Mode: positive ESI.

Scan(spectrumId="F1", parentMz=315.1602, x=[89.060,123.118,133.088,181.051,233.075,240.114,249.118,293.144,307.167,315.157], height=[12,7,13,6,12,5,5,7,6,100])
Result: Low-mass fragments fit 123.118 C9H15+, 89.060 C4H9O2+. Observed at 179 s.

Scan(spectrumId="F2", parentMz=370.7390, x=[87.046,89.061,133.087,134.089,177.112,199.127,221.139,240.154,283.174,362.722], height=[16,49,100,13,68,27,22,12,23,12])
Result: Low-mass fragments fit 89.061 C4H9O2+, 87.046 C4H7O2+. Observed at 190 s.

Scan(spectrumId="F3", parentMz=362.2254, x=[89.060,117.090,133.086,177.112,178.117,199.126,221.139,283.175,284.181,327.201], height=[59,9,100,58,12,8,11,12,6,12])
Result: Low-mass fragments fit 89.060 C4H9O2+. Observed at 190 s.

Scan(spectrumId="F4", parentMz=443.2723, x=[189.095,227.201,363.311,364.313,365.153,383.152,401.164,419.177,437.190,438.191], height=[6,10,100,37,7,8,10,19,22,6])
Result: Ion formula probably C20H43O8S+. This scan alone may not settle the call. Observed at 374 s.
Chance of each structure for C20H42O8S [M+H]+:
  CCCCCCCCCCCCOCCOCCOCCOCCOS(=O)(=O)O, p=0.31
  none of these, p=0.69
Peak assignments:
  189.095 C9H17O2S+
  227.201 C14H27O2+
  363.311 C20H43O5+ (loss of SO3)

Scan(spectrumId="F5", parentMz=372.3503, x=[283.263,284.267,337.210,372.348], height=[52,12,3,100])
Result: Tentatively 2-hexadecanoyloxyethyl-(2-hydroxyethyl)-dimethylazanium, CCCCCCCCCCCCCCCC(=O)OCC[N+](C)(C)CCO or a related isomer (C22H46NO3, [M]+). Observed at 374 s.
Chance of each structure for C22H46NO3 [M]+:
  2-hexadecanoyloxyethyl-(2-hydroxyethyl)-dimethylazanium, CCCCCCCCCCCCCCCC(=O)OCC[N+](C)(C)CCO, p=0.60
  none of these, p=0.40
Peak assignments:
  283.263 C18H35O2+ (loss of C4H11NO)
  372.348 C22H46NO3+ (precursor)

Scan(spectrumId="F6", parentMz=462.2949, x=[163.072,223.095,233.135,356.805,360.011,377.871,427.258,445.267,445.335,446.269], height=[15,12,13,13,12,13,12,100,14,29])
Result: C19H44NO11+; most likely C19H40O11 as [M+NH4]+. No structure assigned. This scan alone may not settle the call. Observed at 152 s.
Peak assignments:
  223.095 C12H15O4+
  233.135 C18H17+
  427.258 C19H39O10+ (loss of H2O + NH3)
  445.267 C19H41O11+ (loss of NH3)

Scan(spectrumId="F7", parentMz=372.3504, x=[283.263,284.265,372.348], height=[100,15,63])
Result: Ion formula probably C22H46NO3+. This scan alone may not settle the call. Observed at 373 s.
Chance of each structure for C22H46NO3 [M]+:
  2-hexadecanoyloxyethyl-(2-hydroxyethyl)-dimethylazanium, CCCCCCCCCCCCCCCC(=O)OCC[N+](C)(C)CCO, p=0.31
  none of these, p=0.69
Peak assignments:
  283.263 C18H35O2+ (loss of C4H11NO)
  372.348 C22H46NO3+ (precursor)

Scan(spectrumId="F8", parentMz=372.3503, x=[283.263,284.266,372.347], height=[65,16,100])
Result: Ion formula probably C22H46NO3+. This scan alone may not settle the call. Observed at 375 s.
Peak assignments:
  283.263 C18H35O2+ (loss of C4H11NO)
  372.347 C22H46NO3+ (precursor)

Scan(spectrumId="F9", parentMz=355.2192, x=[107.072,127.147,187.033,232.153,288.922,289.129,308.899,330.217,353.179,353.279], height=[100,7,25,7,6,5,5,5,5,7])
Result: Ion formula probably C16H35O6S+. This scan alone may not settle the call. Observed at 364 s.
Chance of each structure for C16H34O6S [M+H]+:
  2-(2-dodecoxyethoxy)ethyl hydrogen sulfate, CCCCCCCCCCCCOCCOCCOS(=O)(=O)O, p=0.40
  none of these, p=0.60
Peak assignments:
  107.072 C4H11O3+
  127.147 C9H19+

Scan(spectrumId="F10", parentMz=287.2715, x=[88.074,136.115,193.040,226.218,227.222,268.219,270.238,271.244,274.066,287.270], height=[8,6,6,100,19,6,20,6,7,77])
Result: C16H35N2O2+; most likely C16H34N2O2 as [M+H]+. No structure assigned. This scan alone may not settle the call. Observed at 271 s.
Chance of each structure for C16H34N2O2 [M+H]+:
  N-[2-(2-hydroxyethylamino)ethyl]dodecanamide, CCCCCCCCCCCC(=O)NCCNCCO, p=0.32
  none of these, p=0.68
Peak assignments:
  226.218 C14H28NO+ (loss of C2H7NO)
  287.270 C16H35N2O2+ (precursor)

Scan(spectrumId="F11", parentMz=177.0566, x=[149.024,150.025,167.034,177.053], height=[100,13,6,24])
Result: The ion is C10H9O3+. This scan alone may not settle the call. Observed at 281 s.
Chance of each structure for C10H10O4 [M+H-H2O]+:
  Monoethyl phthalate, CCOC(=O)c1ccccc1C(=O)O, p=0.32
  none of these, p=0.68
Peak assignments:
  149.024 C8H5O3+ (loss of C2H4)
  177.053 C10H9O3+ (precursor)

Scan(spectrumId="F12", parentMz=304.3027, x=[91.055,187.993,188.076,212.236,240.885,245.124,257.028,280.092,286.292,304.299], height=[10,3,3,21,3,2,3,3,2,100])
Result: [M]+ of C21H38N; probably Benzododecinium, CCCCCCCCCCCC[N+](C)(C)Cc1ccccc1 or a near isomer. Likely class: Benzene and substituted derivatives. Observed at 343 s.
Chance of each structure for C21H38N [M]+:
  Benzododecinium, CCCCCCCCCCCC[N+](C)(C)Cc1ccccc1, p=0.71
  none of these, p=0.29
Peak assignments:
  91.055 C7H7+
  212.236 C14H30N+ (loss of C7H8)
  304.299 C21H38N+ (precursor)

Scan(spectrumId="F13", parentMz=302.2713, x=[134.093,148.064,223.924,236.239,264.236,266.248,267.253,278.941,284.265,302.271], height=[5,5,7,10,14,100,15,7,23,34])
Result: Ion formula probably C17H36NO3+. This scan alone may not settle the call. Observed at 272 s.
Peak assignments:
  236.239 C16H30N+ (loss of CH6O3)
  266.248 C17H32NO+ (loss of 2 H2O)
  302.271 C17H36NO3+ (precursor)

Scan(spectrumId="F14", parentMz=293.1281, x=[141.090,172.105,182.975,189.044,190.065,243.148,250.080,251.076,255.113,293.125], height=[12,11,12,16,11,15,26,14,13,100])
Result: Unknown. Observed at 153 s.

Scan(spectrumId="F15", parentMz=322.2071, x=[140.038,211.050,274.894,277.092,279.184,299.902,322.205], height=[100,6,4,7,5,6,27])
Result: Tentatively 2-[dodecanoyl(methyl)amino]ethanesulfonic acid, CCCCCCCCCCCC(=O)N(C)CCS(=O)(=O)O or a related isomer (C15H31NO4S, [M+H]+). Observed at 298 s.
Chance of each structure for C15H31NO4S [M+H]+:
  2-[dodecanoyl(methyl)amino]ethanesulfonic acid, CCCCCCCCCCCC(=O)N(C)CCS(=O)(=O)O, p=0.56
  none of these, p=0.44
Peak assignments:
  140.038 C3H10NO3S+ (loss of C12H22O)
  322.205 C15H32NO4S+ (precursor)

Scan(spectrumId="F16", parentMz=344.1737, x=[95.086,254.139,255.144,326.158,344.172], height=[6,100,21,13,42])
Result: Low-mass fragments fit 95.086 C7H11+. Tentative formulas, best first: C16H26NO7+ 0.11. Observed at 176 s.

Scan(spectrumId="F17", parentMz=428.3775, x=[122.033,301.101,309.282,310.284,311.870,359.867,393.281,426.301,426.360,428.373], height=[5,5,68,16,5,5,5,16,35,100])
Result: The ion is C25H50NO4+. This scan alone may not settle the call. Observed at 375 s.
Peak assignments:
  309.282 C20H37O2+ (loss of C5H13NO2)
  428.373 C25H50NO4+ (precursor)

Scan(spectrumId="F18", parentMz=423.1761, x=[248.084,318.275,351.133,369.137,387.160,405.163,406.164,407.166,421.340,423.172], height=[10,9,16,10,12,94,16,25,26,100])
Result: Precursor loses H2O to 405.163. Tentative formulas, best first: C20H27N2O8+ 0.54. The first would be C20H26N2O8 as [M+H]+. If C20H27N2O8+: fragment formulas: 405.163 C20H25N2O7+, 387.160 C20H23N2O6+, 351.133 C20H19N2O4+. Observed at 349 s.

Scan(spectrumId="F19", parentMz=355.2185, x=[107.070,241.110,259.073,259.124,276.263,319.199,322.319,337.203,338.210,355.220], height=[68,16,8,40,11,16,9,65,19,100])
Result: Tentatively 2-(2-dodecoxyethoxy)ethyl hydrogen sulfate, CCCCCCCCCCCCOCCOCCOS(=O)(=O)O or a related isomer (C16H34O6S, [M+H]+). This scan alone may not settle the call. Observed at 365 s.
Chance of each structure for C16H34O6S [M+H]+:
  2-(2-dodecoxyethoxy)ethyl hydrogen sulfate, CCCCCCCCCCCCOCCOCCOS(=O)(=O)O, p=0.52
  none of these, p=0.48
Peak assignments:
  107.070 C4H11O3+
  241.110 C9H21O5S+ (loss of C7H14O)
  337.203 C16H33O5S+ (loss of H2O)

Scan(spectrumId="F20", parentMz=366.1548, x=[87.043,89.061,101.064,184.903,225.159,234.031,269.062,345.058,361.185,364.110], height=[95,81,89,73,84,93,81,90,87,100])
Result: Low-mass fragments fit 89.061 C4H9O2+, 87.043 C4H7O2+. Observed at 180 s.

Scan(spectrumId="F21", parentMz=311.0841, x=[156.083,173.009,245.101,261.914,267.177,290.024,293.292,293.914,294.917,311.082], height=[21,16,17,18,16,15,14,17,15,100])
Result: The ion is C12H15N4O4S+. This scan alone may not settle the call. Observed at 209 s.

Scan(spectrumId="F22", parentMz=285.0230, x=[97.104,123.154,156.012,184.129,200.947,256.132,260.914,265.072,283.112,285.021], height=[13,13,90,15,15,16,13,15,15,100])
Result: Tentatively Sulfachloropyridazine, Nc1ccc(S(=O)(=O)Nc2ccc(Cl)nn2)cc1 or a related isomer (C10H9ClN4O2S, [M+H]+). Observed at 166 s.

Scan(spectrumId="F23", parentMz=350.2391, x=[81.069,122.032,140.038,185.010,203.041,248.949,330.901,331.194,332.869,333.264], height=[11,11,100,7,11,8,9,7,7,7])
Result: Tentatively 2-[methyl(tetradecanoyl)amino]ethanesulfonic acid, CCCCCCCCCCCCCC(=O)N(C)CCS(=O)(=O)O or a related isomer (C17H35NO4S, [M+H]+). Likely class: Fatty Acyls. This scan alone may not settle the call. Observed at 342 s.
Chance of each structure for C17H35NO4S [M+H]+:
  2-[methyl(tetradecanoyl)amino]ethanesulfonic acid, CCCCCCCCCCCCCC(=O)N(C)CCS(=O)(=O)O, p=0.68
  none of these, p=0.32
Peak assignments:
  81.069 C6H9+
  140.038 C3H10NO3S+

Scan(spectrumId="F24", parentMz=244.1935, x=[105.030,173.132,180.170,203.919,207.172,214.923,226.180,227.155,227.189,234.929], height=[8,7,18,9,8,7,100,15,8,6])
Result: C13H26NO3+; most likely C13H25NO3 as [M+H]+. No structure assigned. This scan alone may not settle the call. Observed at 246 s.
Peak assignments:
  173.132 C13H17+ (loss of H9NO3)
  226.180 C13H24NO2+ (loss of H2O)

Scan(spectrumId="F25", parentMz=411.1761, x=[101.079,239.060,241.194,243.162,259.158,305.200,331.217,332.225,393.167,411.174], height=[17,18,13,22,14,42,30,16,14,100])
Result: Precursor loses H2O to 393.167, SO3 to 331.217. Tentative formulas, best first: C20H31N2O3S2+ 0.10. Observed at 366 s.

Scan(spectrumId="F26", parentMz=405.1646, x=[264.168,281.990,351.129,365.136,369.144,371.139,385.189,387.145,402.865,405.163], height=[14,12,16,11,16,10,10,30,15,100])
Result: Precursor loses 2 H2O to 369.144. Observed at 359 s.

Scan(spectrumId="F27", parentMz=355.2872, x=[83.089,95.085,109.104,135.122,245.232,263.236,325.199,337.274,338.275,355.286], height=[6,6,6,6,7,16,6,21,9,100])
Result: Tentatively the lipid MG 18:2 (C21H38O4, [M+H]+). Observed at 339 s.

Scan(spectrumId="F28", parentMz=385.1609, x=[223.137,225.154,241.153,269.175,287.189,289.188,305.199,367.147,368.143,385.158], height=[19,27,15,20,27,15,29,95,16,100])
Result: Precursor loses H2O to 367.147. Tentative formulas, best first: C18H29N2O3S2+ 0.11; C21H25N2O3S+ 0.09. Observed at 351 s.

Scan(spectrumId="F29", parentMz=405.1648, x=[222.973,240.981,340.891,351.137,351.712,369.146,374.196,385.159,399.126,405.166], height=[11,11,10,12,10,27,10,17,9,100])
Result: Precursor loses HF to 385.159, 2 H2O to 369.146. Observed at 350 s.

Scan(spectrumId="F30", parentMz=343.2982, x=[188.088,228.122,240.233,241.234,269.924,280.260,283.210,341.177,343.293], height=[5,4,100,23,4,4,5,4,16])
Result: Ion formula probably C19H39N2O3+. This scan alone may not settle the call. Observed at 281 s.
Peak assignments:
  240.233 C15H30NO+ (loss of C4H9NO2)
  343.293 C19H39N2O3+ (precursor)

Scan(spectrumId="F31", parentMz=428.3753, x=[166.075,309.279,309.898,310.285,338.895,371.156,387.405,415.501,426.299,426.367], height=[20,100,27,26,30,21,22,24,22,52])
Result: Ion formula probably C25H50NO4+. Much of the strong signal is not assigned to this ion. Observed at 377 s.

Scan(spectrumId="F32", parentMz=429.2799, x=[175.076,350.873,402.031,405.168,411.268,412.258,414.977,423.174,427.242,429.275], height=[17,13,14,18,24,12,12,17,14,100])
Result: Precursor loses H2O to 411.268. Observed at 358 s.

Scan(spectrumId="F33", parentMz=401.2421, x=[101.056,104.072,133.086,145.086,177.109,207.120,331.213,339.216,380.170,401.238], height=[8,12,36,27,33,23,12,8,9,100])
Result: The ion is C17H37O10+. This scan alone may not settle the call. Observed at 145 s.

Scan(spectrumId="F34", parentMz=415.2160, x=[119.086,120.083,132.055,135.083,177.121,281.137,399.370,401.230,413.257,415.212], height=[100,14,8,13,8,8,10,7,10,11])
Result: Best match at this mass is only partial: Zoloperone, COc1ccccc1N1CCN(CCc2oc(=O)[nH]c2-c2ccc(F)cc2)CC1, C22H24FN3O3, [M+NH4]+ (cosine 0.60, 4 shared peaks). Observed at 313 s.

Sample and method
Source: Homo sapiens
Mass spectrometer: maXis
Run details: clinical group: healthy; material: facial skin swab; extract: ethanol-water 1:1; method: C18 reverse phase, ESI positive, maXis
Title: Shiseido skin samples
